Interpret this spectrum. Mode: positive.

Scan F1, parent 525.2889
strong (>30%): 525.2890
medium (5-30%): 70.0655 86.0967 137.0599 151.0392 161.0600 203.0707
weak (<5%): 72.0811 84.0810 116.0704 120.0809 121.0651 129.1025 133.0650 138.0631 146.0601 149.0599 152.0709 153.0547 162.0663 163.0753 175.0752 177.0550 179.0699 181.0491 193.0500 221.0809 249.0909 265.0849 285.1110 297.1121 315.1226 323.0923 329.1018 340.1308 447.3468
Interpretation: By mass alone: 152.0709 C8H10NO2+, 121.0651 C8H9O+, 120.0809 C8H10N+, 116.0704 C5H10NO2+, 86.0967 C5H12N+, 84.0810 C5H10N+, 72.0811 C4H10N+, 70.0655 C4H8N+. No formula scored well. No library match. It comes off at 138 s.

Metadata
Source: Homo sapiens
MS platform: Q Exactive
Sample: clinical group: healthy; extract: ethanol-water (9:1); method: C18 positive ESI, Q Exactive; material: feces
Data set: Amerindians UrbanizationGradient
Tags: feces, urine, skin, urban
Repository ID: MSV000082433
